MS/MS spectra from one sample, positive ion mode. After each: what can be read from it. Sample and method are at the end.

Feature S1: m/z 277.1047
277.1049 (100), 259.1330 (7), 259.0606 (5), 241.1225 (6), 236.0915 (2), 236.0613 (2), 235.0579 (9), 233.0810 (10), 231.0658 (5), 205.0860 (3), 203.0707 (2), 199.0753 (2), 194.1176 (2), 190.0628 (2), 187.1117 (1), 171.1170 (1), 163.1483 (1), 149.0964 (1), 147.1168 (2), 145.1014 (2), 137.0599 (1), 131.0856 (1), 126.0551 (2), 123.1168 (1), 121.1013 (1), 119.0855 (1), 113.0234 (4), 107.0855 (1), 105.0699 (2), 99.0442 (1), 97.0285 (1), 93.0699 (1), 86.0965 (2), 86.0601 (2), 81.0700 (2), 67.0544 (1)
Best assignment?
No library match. No confident formula. Precursor loses C3H6 to 235.0579. Low-mass fragments fit 149.0964 C10H13O+, 147.1168 C11H15+, 145.1014 C11H13+, 137.0599 C8H9O2+, 131.0856 C10H11+, 126.0551 C6H8NO2+, 123.1168 C9H15+, 121.1013 C9H13+, 119.0855 C9H11+, 113.0234 C5H5O3+, 107.0855 C8H11+, 105.0699 C8H9+, 99.0442 C5H7O2+, 97.0285 C5H5O2+, 93.0699 C7H9+, 86.0965 C5H12N+, 86.0601 C4H8NO+, 81.0700 C6H9+, 67.0544 C5H7+. Retention time: 2.9 min.

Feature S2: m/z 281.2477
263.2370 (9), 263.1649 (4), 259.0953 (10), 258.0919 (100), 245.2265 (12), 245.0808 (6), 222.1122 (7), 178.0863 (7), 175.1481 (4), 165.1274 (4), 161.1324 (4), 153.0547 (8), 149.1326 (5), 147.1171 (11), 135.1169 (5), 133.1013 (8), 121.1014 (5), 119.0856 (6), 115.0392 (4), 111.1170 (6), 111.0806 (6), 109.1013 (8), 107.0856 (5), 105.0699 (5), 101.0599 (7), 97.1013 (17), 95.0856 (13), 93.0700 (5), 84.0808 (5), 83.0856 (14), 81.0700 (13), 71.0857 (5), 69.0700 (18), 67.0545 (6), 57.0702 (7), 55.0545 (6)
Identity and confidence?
Ion formula C18H33O2+; adduct and structure open. Retention time: 3.0 min.

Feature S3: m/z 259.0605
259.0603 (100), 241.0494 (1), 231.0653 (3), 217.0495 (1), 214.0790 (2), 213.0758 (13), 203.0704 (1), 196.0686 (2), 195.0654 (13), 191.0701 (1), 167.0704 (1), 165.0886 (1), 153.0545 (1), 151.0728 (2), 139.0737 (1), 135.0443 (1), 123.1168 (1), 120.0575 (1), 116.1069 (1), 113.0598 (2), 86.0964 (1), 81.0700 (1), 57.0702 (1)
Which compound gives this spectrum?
Best ion formula, uncertain: C14H11O5+. This scan alone may not settle the call. Retention time: 2.9 min.

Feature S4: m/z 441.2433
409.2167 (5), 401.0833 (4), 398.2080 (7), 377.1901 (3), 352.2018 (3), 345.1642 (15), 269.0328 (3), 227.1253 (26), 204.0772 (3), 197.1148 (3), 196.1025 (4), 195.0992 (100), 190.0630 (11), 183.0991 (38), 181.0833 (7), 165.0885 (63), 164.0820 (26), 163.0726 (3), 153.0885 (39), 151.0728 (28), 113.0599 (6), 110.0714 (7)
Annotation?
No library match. No confident formula. Low-mass fragments fit 113.0599 C6H9O2+, 110.0714 C5H8N3+. Retention time: 2.9 min.

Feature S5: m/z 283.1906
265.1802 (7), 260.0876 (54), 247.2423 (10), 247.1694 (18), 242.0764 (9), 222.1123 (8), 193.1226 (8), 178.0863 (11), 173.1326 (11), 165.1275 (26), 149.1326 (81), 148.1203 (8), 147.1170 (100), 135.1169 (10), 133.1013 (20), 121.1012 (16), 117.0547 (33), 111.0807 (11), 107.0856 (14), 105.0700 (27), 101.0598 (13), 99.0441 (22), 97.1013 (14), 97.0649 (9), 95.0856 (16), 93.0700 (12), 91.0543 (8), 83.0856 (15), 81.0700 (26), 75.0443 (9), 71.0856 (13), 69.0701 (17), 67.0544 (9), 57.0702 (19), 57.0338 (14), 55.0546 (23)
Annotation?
Likely formula C16H26O4 ([M+H]+, ion C16H27O4+). (p = 0.80). Retention time: 2.9 min.
Annotated peaks: 55.0546: C4H7+; 57.0338: C3H5O+; 57.0702: C4H9+; 67.0544: C5H7+; 69.0701: C5H9+; 71.0856: C5H11+; 75.0443: C3H7O2+; 81.0700: C6H9+; 83.0856: C6H11+; 91.0543: C7H7+; 93.0700: C7H9+; 95.0856: C7H11+; 97.0649: C6H9O+; 97.1013: C7H13+; 99.0441: C5H7O2+; 101.0598: C5H9O2+; 105.0700: C8H9+; 107.0856: C8H11+; 111.0807: C7H11O+; 117.0547: C5H9O3+; 121.1012: C9H13+; 133.1013: C10H13+; 135.1169: C10H15+; 147.1170: C11H15+; 149.1326: C11H17+; 165.1275: C11H17O+; 173.1326: C13H17+; 193.1226: C12H17O2+ (C4H10O2 lost); 247.1694: C16H23O2+ (2 H2O lost); 265.1802: C16H25O3+ (H2O lost)

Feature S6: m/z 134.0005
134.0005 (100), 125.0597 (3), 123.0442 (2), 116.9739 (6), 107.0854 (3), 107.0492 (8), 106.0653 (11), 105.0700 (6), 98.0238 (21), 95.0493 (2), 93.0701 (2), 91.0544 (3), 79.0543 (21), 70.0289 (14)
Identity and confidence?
Best ion formula, uncertain: C4H5ClNO2+. Possibly formed in the source. Retention time: 3.0 min.

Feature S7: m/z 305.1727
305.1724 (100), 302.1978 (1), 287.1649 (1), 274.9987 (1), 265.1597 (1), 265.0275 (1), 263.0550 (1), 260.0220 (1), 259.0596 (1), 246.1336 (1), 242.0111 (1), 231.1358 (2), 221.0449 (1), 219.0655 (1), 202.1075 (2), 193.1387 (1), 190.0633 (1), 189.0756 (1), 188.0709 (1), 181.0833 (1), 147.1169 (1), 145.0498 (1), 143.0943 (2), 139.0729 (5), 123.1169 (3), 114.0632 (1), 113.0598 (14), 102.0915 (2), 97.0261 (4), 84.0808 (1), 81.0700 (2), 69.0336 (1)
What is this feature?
Best ion formula, uncertain: C16H26NaO4+. Another ion of the same compound would help confirm this. (p = 0.58). Retention time: 2.9 min.
Annotated peaks: 69.0336: C4H5O+; 81.0700: C6H9+; 97.0261: C3H6NaO2+; 113.0598: C6H9O2+; 123.1169: C9H15+; 139.0729: C6H12NaO2+; 145.0498: C6H9O4+; 231.1358: C13H20NaO2+ (C3H6O2 lost); 305.1724: C16H26NaO4+ (precursor)

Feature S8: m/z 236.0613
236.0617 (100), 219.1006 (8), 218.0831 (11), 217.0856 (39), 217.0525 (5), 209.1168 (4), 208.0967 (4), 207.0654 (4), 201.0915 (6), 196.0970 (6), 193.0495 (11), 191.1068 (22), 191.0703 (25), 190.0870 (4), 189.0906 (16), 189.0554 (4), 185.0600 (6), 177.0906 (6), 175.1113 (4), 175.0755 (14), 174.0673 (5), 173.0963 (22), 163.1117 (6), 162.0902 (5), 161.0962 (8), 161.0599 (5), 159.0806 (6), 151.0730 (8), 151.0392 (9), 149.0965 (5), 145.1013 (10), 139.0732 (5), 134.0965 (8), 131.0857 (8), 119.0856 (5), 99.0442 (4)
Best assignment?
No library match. No confident formula. Retention time: 2.9 min.

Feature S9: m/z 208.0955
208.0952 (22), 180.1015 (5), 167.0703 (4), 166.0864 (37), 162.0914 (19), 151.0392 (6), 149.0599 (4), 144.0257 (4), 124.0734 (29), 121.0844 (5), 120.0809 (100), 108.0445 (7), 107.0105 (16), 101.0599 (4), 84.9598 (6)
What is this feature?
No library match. No confident formula. Low-mass fragments fit 166.0864 C9H12NO2+, 120.0809 C8H10N+, 108.0445 C6H6NO+. Retention time: 2.9 min.

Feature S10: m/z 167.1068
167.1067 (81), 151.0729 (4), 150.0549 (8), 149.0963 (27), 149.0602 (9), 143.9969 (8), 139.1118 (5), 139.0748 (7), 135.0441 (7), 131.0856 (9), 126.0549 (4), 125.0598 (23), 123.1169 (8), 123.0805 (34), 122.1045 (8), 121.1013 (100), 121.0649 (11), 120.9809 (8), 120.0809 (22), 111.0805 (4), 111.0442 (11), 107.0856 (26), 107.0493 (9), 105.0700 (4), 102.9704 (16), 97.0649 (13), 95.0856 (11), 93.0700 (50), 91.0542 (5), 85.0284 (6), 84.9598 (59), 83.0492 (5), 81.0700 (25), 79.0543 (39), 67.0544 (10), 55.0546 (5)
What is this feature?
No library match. No confident formula. Precursor loses H2O to 149.0963, C3H6 to 125.0598, CH2O2 to 121.1013, C2H4O2 to 107.0856. Low-mass fragments fit 149.0963 C10H13O+, 139.1118 C9H15O+, 125.0598 C7H9O2+, 123.1169 C9H15+, 123.0805 C8H11O+, 121.1013 C9H13+, 121.0649 C8H9O+, 120.0809 C8H10N+, 111.0442 C6H7O2+, 107.0856 C8H11+, 107.0493 C7H7O+, 97.0649 C6H9O+, 95.0856 C7H11+, 93.0700 C7H9+, 91.0542 C7H7+, 85.0284 C4H5O2+, 81.0700 C6H9+, 79.0543 C6H7+, 67.0544 C5H7+. Retention time: 2.9 min.

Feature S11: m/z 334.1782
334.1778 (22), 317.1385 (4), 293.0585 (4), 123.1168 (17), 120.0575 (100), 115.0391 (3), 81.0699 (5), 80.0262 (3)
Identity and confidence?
Likely formula C16H28ClNO4 ([M+H]+, ion C16H29ClNO4+). (p = 0.76). Retention time: 2.9 min.
Annotated peaks: 81.0699: C6H9+; 120.0575: C5H11ClN+; 123.1168: C9H15+; 334.1778: C16H29ClNO4+ (precursor)
Possible structures for C16H28ClNO4 [M+H]+ (probability): CC1(C)CC(OC(=O)CCCC(=O)O)CC(C)(C)N1CCCl (in silico) 14%; not listed 86%

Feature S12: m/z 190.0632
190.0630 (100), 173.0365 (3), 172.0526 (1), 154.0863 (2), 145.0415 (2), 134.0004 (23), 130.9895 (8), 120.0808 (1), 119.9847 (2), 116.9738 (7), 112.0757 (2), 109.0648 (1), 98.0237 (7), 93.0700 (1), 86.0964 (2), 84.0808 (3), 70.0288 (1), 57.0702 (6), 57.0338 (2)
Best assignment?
Likely formula C8H12ClNO2 ([M+H]+, ion C8H13ClNO2+). (p = 0.86). Retention time: 2.9 min.
Annotated peaks: 57.0338: C3H5O+; 57.0702: C4H9+; 70.0288: C3H4NO+; 84.0808: C5H10N+; 86.0964: C5H12N+; 93.0700: C7H9+ (CH4ClNO2 lost); 98.0237: C4H4NO2+ (C4H9Cl lost); 112.0757: C6H10NO+ (C2H3ClO lost); 116.9738: C4H2ClO2+ (C4H11N lost); 119.9847: C3H3ClNO2+ (C5H10 lost); 120.0808: C8H10N+ (H3ClO2 lost); 130.9895: C5H4ClO2+ (C3H9N lost); 134.0004: C4H5ClNO2+ (C4H8 lost); 145.0415: C7H10ClO+ (CH3NO lost); 154.0863: C8H12NO2+ (HCl lost); 173.0365: C8H10ClO2+ (NH3 lost); 190.0630: C8H13ClNO2+ (precursor)

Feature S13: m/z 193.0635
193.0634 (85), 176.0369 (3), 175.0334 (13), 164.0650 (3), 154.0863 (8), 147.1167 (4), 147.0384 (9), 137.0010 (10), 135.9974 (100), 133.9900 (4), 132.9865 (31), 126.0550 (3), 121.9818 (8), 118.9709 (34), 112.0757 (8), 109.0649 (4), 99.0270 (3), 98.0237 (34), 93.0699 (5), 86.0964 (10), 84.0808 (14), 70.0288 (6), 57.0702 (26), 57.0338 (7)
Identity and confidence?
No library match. No confident formula. Low-mass fragments fit 112.0757 C6H10NO+, 86.0964 C5H12N+, 84.0808 C5H10N+, 70.0288 C3H4NO+, 57.0702 C4H9+, 57.0338 C3H5O+. Retention time: 3.0 min.

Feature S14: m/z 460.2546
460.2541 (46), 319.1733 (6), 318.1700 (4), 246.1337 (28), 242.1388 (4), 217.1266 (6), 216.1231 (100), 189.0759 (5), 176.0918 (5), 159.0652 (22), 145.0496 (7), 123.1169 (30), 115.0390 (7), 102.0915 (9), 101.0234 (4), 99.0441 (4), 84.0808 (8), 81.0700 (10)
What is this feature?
Likely formula C22H37NO9 ([M+H]+, ion C22H38NO9+). (p = 0.70). Retention time: 3.0 min.
Annotated peaks: 81.0700: C6H9+; 84.0808: C5H10N+; 99.0441: C5H7O2+; 101.0234: C4H5O3+; 102.0915: C5H12NO+; 115.0390: C5H7O3+; 123.1169: C9H15+; 145.0496: C6H9O4+; 159.0652: C7H11O4+; 176.0918: C7H14NO4+; 189.0759: C8H13O5+; 216.1231: C10H18NO4+; 242.1388: C12H20NO4+; 246.1337: C11H20NO5+; 460.2541: C22H38NO9+ (precursor)

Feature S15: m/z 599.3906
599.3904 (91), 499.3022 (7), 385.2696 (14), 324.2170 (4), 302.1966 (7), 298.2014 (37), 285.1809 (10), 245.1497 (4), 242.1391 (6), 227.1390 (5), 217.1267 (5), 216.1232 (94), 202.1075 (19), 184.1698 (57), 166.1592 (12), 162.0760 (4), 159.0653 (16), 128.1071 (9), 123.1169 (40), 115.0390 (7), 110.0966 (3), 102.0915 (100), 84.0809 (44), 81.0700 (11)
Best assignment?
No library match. Candidate ion formulas, none certain: C31H55N2O9+ (score 0.66, explains 97%). Assuming C31H55N2O9+: peaks explained: 499.3022 C25H43N2O8+, 385.2696 C20H37N2O5+, 302.1966 C15H28NO5+, 298.2014 C16H28NO4+, 285.1809 C14H25N2O4+, 245.1497 C11H21N2O4+, 242.1391 C12H20NO4+, 227.1390 C11H19N2O3+, 216.1232 C10H18NO4+, 202.1075 C9H16NO4+, 184.1698 C11H22NO+, 166.1592 C11H20N+, 162.0760 C6H12NO4+, 159.0653 C7H11O4+, 128.1071 C7H14NO+, 123.1169 C9H15+, 115.0390 C5H7O3+, 102.0915 C5H12NO+, 84.0809 C5H10N+, 81.0700 C6H9+. Retention time: 2.9 min.

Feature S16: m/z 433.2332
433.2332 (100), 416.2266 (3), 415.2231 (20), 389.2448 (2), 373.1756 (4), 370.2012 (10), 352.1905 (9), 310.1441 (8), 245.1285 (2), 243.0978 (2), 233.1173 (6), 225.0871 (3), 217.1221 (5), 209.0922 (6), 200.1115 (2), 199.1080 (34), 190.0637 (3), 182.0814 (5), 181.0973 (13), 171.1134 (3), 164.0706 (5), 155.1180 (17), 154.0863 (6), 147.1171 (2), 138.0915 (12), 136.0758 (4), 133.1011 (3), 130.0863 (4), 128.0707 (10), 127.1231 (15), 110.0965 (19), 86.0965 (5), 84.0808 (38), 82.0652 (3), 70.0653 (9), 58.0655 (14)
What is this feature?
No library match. Candidate ion formulas, none certain: C23H33N2O6+ (score 0.94, explains 96%). If right, neutral C23H32N2O6, [M+H]+. Assuming C23H33N2O6+: fragments: 415.2231 C23H31N2O5+, 389.2448 C22H33N2O4+, 373.1756 C20H25N2O5+, 370.2012 C22H28NO4+, 352.1905 C22H26NO3+, 245.1285 C14H17N2O2+, 243.0978 C10H15N2O5+, 233.1173 C14H17O3+, 225.0871 C10H13N2O4+, 217.1221 C14H17O2+, 209.0922 C10H13N2O3+, 199.1080 C9H15N2O3+, 182.0814 C9H12NO3+, 181.0973 C9H13N2O2+, 171.1134 C8H15N2O2+, 164.0706 C9H10NO2+, 155.1180 C8H15N2O+, 154.0863 C8H12NO2+, 147.1171 C11H15+, 138.0915 C8H12NO+, 136.0758 C8H10NO+, 133.1011 C10H13+, 130.0863 C6H12NO2+, 128.0707 C6H10NO2+, 127.1231 C7H15N2+, 110.0965 C7H12N+, 86.0965 C5H12N+, 84.0808 C5H10N+, 82.0652 C5H8N+, 70.0653 C4H8N+, 58.0655 C3H8N+. Precursor loses H2O to 415.2231. Retention time: 3.0 min.

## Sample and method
Organism: Alternaria
Mass spectrometer: Q Exactive
This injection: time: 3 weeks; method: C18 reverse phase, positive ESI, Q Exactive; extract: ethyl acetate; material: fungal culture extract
Dataset: Chemical and Genetic Fungal Diversity
MassIVE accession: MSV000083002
